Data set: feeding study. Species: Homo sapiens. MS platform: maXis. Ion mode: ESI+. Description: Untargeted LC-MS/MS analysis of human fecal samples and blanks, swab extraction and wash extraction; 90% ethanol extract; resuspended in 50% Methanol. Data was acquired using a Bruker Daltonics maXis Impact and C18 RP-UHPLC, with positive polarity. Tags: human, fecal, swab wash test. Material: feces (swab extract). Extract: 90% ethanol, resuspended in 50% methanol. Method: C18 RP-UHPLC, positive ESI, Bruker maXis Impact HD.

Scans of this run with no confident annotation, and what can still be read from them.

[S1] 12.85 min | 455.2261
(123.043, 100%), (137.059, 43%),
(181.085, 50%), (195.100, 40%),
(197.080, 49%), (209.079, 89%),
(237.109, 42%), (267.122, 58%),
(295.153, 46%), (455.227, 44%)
Likely formula C21H36O9 ([M+Na]+, ion C21H36NaO9+).
Assigned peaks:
- 455.227 C21H36NaO9+ precursor
- 237.109 C11H18NaO4+
- 209.079 C9H14NaO4+
- 195.100 C9H16NaO3+

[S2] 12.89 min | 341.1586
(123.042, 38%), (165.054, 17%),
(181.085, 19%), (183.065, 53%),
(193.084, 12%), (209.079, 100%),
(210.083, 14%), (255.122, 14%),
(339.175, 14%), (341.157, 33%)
No formula scored well. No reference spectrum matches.

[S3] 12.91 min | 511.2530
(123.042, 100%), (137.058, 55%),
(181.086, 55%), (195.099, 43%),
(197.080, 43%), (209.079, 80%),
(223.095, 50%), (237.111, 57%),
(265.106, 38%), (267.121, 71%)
Ranked ion formulas (unconfirmed): C24H40NaO10+ (96% of fragment height). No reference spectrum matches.

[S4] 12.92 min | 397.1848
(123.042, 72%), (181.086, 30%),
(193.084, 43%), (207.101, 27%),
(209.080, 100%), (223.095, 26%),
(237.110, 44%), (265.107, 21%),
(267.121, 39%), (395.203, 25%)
Likely formula C18H30O8 ([M+Na]+, ion C18H30NaO8+).
Assigned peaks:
- 265.107 C12H18NaO5+ loss of C6H12O3
- 123.042 C5H8NaO2+

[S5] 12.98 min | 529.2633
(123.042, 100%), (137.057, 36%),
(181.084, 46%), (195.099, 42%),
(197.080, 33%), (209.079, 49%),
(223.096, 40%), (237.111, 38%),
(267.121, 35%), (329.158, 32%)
Ranked ion formulas (unconfirmed): C24H42NaO11+ (100% of fragment height). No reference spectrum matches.

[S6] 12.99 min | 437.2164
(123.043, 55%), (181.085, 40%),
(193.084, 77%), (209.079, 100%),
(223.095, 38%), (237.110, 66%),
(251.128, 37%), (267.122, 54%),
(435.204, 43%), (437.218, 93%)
Best ion formula, uncertain: C21H34NaO8+. Another ion of the same compound would help confirm this.
Assigned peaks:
- 437.218 C21H34NaO8+ precursor
- 237.110 C11H18NaO4+
- 223.095 C10H16NaO4+
- 209.079 C9H14NaO4+
- 193.084 C9H14NaO3+

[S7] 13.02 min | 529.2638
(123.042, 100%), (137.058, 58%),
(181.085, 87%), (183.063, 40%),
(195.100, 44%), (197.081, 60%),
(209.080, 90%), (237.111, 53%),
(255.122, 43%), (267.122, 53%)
Ranked ion formulas (unconfirmed): C24H42NaO11+ (96% of fragment height). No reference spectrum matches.

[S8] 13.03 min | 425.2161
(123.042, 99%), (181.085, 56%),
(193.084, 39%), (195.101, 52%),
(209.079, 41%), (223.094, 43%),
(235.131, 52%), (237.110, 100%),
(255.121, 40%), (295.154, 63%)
Likely formula C20H34O8 ([M+Na]+, ion C20H34NaO8+).
Assigned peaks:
- 223.094 C10H16NaO4+
- 193.084 C9H14NaO3+
- 123.042 C5H8NaO2+
